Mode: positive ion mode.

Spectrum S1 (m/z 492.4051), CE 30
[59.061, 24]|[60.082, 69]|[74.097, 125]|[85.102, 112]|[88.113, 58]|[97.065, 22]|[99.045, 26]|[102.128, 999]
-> Ion formula probably C30H54NO4+. The spectrum may be mixed. tR 10.8 min.

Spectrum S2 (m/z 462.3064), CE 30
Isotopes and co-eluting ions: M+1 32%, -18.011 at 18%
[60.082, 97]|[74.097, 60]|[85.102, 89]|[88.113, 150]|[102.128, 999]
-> Fragments with one fitting formula: 102.128 C6H16N+, 88.113 C5H14N+, 85.102 C6H13+, 74.097 C4H12N+. Tentative formulas, best first: C23H44NO8+, score 0.83. tR 10.8 min.

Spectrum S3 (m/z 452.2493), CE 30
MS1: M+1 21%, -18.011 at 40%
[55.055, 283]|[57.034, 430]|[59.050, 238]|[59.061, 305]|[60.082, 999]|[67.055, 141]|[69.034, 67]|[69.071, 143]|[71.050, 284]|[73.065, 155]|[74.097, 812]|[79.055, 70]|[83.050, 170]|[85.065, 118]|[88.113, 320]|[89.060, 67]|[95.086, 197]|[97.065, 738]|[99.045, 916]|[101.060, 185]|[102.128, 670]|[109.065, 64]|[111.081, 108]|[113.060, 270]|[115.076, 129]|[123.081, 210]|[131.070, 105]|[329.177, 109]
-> Fragments with one fitting formula: 123.081 C8H11O+, 113.060 C6H9O2+, 102.128 C6H16N+, 99.045 C5H7O2+, 97.065 C6H9O+, 88.113 C5H14N+, 74.097 C4H12N+, 71.050 C4H7O+. tR 10.7 min.

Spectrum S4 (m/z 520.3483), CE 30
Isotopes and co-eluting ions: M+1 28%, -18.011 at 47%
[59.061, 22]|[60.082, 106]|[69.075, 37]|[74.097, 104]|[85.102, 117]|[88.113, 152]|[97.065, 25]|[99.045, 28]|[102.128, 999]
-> Fragments with one fitting formula: 102.128 C6H16N+, 88.113 C5H14N+, 85.102 C6H13+, 74.097 C4H12N+, 60.082 C3H10N+. Tentative formulas, best first: C26H50NO9+, score 0.87. tR 10.7 min.

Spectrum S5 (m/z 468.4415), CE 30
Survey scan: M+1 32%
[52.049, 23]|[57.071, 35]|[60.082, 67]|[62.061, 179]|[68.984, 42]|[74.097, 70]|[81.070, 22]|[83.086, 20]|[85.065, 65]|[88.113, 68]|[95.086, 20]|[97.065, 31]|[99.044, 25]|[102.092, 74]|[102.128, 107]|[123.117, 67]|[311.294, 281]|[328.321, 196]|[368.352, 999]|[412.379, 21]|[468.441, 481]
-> Fragments: 368.352 C23H46NO2+, 328.321 C20H42NO2+, 311.294 C20H39O2+, 62.061 C2H8NO+. Tentatively CCCCCCCCCCCCCCCCCC(=O)OCCN1C(C)(C)CC(O)CC1(C)C or a related isomer (C29H57NO3, [M+H]+). Class: Fatty Acyls. tR 10.7 min.
Possible structures for C29H57NO3 [M+H]+ (probability): 70% CCCCCCCCCCCCCCCCCC(=O)OCCN1C(C)(C)CC(O)CC1(C)C; 30% something else

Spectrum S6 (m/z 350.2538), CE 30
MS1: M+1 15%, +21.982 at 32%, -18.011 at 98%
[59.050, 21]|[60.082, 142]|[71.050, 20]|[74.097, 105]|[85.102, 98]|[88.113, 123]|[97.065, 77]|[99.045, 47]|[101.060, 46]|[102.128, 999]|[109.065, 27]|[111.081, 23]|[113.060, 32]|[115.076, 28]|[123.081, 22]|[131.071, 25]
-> Peaks explained: 97.065 C6H9O+, 85.102 C6H13+. Ion formula probably C17H36NO6+. tR 10.8 min.

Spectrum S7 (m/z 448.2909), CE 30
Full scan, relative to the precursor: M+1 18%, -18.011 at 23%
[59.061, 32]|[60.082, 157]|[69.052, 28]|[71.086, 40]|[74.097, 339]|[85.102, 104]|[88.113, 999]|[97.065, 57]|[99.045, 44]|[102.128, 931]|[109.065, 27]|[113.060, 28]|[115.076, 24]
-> Tentative formulas, best first: C22H42NO8+, score 0.85. If C22H42NO8+: assigned ions: 97.065 C6H9O+, 85.102 C6H13+. tR 10.8 min.

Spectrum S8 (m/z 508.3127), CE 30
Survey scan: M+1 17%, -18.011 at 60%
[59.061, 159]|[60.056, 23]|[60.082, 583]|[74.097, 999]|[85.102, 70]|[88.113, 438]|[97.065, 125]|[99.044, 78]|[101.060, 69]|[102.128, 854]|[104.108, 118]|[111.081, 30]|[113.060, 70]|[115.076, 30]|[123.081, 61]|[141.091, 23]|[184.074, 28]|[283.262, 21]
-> Fragments with one fitting formula: 113.060 C6H9O2+, 104.108 C5H14NO+, 102.128 C6H16N+, 99.044 C5H7O2+, 97.065 C6H9O+, 88.113 C5H14N+, 85.102 C6H13+, 74.097 C4H12N+. tR 10.7 min.

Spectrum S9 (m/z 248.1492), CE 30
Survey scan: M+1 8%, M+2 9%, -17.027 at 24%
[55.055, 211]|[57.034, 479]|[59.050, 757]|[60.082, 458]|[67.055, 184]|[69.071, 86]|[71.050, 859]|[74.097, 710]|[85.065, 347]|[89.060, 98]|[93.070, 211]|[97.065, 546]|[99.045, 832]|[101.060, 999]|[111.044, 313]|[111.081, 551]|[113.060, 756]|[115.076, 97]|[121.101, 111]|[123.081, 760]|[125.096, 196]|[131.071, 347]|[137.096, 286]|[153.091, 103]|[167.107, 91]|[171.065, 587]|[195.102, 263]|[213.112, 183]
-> Precursor loses H2O + NH3 to 213.112. Main product ions: 123.081 C8H11O+, 113.060 C6H9O2+, 101.060 C5H9O2+, 99.045 C5H7O2+, 71.050 C4H7O+, 59.050 C3H7O+. Ion formula probably C11H22NO5+. tR 10.8 min.

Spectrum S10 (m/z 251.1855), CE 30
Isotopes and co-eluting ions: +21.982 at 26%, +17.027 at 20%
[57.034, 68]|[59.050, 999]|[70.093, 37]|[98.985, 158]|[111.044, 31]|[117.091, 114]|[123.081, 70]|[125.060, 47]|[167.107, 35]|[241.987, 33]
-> Fragments: 123.081 C8H11O+, 117.091 C6H13O2+, 59.050 C3H7O+. Tentatively Tetrapropylene glycol, CC(O)COC(C)COC(C)COC(C)CO or a related isomer (C12H26O5, [M+H]+). Class: Organooxygen compounds. tR 10.7 min.
Possible structures for C12H26O5 [M+H]+ (probability): 32% Tetrapropylene glycol, CC(O)COC(C)COC(C)COC(C)CO; 7% CC(O)COCC(C)OC(C)COCC(C)O; 6% 1-[2-[2-(2-hydroxypropoxy)propoxy]propoxy]propan-2-ol, CC(O)COCC(C)OCC(C)OCC(C)O; 4% 3-[3-[3-(3-hydroxypropoxy)propoxy]propoxy]propan-1-ol, OCCCOCCCOCCCOCCCO; 51% something else

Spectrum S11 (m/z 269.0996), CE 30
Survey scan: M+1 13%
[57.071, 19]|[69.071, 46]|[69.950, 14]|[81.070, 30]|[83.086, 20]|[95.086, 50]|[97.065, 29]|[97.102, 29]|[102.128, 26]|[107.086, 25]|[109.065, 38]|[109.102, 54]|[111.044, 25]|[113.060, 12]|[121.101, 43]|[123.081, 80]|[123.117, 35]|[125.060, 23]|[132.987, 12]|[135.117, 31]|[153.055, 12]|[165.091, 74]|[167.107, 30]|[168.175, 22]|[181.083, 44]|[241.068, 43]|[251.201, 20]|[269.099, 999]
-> Precursor loses C2H4 to 241.068. Ion formula probably C17H17OS+. This spectrum alone may not be enough to confirm it. tR 10.8 min.

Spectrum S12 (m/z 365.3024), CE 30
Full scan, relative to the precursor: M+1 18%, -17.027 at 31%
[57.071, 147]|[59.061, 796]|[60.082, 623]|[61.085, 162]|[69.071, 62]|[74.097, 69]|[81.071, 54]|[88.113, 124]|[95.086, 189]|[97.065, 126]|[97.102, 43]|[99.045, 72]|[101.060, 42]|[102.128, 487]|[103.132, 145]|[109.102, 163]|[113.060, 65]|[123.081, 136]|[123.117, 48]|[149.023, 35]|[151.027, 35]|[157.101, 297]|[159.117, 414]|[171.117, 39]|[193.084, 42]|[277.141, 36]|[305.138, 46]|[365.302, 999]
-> Fragments with one fitting formula: 159.117 C12H15+, 157.101 C12H13+, 123.081 C8H11O+, 109.102 C8H13+, 102.128 C6H16N+, 97.065 C6H9O+, 95.086 C7H11+, 88.113 C5H14N+. tR 10.8 min.

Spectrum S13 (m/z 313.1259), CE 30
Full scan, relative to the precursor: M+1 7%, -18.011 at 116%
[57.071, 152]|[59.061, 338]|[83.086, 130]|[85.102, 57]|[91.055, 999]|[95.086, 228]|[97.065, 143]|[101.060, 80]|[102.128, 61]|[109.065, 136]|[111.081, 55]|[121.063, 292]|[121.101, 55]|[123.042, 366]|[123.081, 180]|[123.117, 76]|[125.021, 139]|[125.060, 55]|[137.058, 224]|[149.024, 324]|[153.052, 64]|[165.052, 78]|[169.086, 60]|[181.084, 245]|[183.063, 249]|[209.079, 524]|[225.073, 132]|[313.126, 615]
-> Precursor loses C5H8O4 to 181.084. Ion formula probably C13H22NaO7+. This spectrum alone may not be enough to confirm it. tR 10.8 min.

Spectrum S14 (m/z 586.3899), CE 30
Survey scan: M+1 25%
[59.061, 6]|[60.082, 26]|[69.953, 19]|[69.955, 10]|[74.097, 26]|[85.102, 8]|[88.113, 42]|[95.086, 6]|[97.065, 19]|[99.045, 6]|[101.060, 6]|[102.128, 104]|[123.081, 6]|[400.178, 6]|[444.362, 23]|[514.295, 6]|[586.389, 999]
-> Tentative formulas, best first: C38H52NO4+, score 0.72. If C38H52NO4+: main product ions: 102.128 C6H16N+, 88.113 C5H14N+, 74.097 C4H12N+, 60.082 C3H10N+. tR 10.8 min.

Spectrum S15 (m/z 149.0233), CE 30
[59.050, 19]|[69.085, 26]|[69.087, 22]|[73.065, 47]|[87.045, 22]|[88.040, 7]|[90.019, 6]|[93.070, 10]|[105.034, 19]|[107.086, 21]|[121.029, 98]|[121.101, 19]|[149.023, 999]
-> Precursor loses CO to 121.029, CO2 to 105.034. Peaks explained: 121.029 C7H5O2+, 105.034 C7H5O+. Ion formula C8H5O3+; adduct and structure open. tR 10.9 min.

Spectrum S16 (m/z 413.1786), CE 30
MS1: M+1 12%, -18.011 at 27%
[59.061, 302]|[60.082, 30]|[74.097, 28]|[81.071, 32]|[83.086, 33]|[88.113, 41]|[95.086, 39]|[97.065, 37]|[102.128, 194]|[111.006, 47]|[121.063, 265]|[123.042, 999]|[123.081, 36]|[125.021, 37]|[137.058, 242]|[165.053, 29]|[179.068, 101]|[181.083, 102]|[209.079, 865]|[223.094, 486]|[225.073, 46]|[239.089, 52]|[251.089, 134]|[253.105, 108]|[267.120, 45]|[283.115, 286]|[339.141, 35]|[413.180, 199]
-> Peaks explained: 209.079 C9H14NaO4+, 123.042 C5H8NaO2+. Ion formula probably C18H30NaO9+. tR 10.7 min.

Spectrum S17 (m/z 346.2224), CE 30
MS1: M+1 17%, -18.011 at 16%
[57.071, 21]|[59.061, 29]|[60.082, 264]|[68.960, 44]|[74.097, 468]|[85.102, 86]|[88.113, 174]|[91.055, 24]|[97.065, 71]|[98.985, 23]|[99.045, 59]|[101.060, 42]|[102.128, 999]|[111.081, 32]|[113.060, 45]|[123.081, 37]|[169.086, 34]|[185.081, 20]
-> Fragment formulas: 97.065 C6H9O+, 85.102 C6H13+. Ion formula probably C17H32NO6+. tR 10.7 min.

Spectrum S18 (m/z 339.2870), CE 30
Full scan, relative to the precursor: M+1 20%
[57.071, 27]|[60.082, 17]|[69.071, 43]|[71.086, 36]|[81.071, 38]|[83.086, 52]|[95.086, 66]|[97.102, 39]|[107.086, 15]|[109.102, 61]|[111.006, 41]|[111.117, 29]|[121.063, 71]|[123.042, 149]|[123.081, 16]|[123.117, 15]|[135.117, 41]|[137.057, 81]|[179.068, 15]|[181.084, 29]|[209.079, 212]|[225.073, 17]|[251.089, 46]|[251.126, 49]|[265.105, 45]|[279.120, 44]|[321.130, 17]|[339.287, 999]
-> Fragments with one fitting formula: 135.117 C10H15+, 109.102 C8H13+, 97.102 C7H13+, 95.086 C7H11+, 83.086 C6H11+, 81.071 C6H9+, 71.086 C5H11+, 69.071 C5H9+. tR 10.7 min.

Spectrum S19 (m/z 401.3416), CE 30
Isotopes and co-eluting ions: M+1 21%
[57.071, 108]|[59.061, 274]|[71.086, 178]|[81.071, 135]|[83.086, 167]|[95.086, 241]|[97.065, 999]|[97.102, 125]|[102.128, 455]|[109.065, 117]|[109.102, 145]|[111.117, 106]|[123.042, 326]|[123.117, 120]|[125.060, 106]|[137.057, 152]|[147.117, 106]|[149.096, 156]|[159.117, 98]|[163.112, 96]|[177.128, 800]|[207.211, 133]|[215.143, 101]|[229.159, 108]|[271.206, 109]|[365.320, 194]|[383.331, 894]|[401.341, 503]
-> Precursor loses H2O to 383.331, 2 H2O to 365.320. Peaks explained: 383.331 C27H43O+, 177.128 C12H17O+, 97.065 C6H9O+, 95.086 C7H11+. Tentatively 7-alpha-hydroxy-4-cholesten-3-one, CC(C)CCCC(C)C1CCC2C3C(O)CC4=CC(=O)CCC4(C)C3CCC12C (C27H44O2, [M+H]+). Class: Steroids and steroid derivatives. tR 10.8 min.
Possible structures for C27H44O2 [M+H]+ (probability): 51% 7-alpha-hydroxy-4-cholesten-3-one, CC(C)CCCC(C)C1CCC2C3C(O)CC4=CC(=O)CCC4(C)C3CCC12C; 8% CC(C)CCCC(C)C1CC(O)C2C3CC=C4CC(=O)CCC4(C)C3CCC12C; 6% CC(C)CCCC(C)C1CCC2C3CC(O)C4=CC(=O)CCC4(C)C3CCC12C; 5% CC(C)CCCC(C)C1CCC2C3CCC4=CC(=O)CCC4(C)C3C(O)CC12C; 4% CC(C)CCCC(C)C1CCC2C3CCC4=CC(=O)CC(O)C4(C)C3CCC12C; 26% something else

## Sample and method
Species: Homo sapiens
Instrument: Thermo Q Exactive Orbitrap
Extract: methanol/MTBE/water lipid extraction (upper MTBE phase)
Material: pancreatic cancer cells
Strain: MiaPaCa-2
Sample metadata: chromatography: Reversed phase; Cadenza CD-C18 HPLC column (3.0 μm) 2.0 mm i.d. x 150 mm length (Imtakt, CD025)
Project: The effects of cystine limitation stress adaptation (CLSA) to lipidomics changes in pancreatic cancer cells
